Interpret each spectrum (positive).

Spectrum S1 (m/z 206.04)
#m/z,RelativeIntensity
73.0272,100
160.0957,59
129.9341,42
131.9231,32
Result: Reads as inorganic or metal-containing ion. This scan alone may not settle the call. Confidence 0.78. Elutes at 19.5 min.

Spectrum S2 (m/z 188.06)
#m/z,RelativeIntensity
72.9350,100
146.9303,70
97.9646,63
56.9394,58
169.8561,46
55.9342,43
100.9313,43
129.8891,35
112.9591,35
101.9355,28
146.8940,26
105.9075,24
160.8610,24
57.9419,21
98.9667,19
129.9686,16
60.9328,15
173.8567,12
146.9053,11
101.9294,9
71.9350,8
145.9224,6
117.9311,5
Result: Reads as inorganic or metal-containing ion. This scan alone may not settle the call. Confidence 0.78. Elutes at 19.5 min.

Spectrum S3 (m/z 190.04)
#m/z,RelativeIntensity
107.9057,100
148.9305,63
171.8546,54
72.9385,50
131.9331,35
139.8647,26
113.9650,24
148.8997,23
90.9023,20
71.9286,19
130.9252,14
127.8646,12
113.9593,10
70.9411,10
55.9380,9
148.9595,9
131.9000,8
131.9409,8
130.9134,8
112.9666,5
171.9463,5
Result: Reads as inorganic or metal-containing ion. Confidence 0.80. Elutes at 19.5 min.

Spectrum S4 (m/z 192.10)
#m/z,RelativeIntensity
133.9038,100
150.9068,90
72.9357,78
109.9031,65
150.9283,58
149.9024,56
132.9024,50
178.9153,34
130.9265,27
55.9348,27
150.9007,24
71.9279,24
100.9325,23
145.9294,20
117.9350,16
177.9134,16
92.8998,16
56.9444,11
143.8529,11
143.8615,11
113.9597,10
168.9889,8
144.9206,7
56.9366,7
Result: Reads as inorganic or metal-containing ion. Confidence 0.80. Elutes at 19.5 min.

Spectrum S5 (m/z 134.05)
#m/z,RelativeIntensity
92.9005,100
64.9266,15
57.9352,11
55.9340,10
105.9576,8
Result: Reads as inorganic or metal-containing ion. Confidence 0.80. Elutes at 19.5 min.

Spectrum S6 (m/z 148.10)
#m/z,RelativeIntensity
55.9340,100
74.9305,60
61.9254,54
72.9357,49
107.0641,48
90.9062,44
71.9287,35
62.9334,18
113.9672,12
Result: Reads as inorganic or metal-containing ion. This scan alone may not settle the call. Confidence 0.78. Elutes at 19.5 min.

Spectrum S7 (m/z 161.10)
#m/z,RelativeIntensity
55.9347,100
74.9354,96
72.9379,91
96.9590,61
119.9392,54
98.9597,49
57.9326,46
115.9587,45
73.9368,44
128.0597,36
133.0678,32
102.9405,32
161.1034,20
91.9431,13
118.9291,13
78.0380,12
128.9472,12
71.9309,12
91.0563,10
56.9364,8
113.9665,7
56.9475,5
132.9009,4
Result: Reads as inorganic or metal-containing ion. Confidence 0.80. The spectrum may be mixed. Elutes at 19.5 min.

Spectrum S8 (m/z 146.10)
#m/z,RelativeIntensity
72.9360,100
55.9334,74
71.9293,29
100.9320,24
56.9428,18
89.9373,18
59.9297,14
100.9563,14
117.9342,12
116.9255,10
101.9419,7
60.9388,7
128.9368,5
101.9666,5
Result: Reads as inorganic or metal-containing ion. Confidence 0.80. Elutes at 19.5 min.

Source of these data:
MS platform: ABI Sciex 5600 TripleTOF
Study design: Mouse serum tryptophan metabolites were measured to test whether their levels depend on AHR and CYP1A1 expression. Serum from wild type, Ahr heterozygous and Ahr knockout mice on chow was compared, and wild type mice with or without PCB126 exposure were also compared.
Run type: standard
Run details: chromatography: Reversed phase; ACQUITY UPLC BEH C18 (100 x 2.1mm,1.7um); material: Blood (serum)
Study: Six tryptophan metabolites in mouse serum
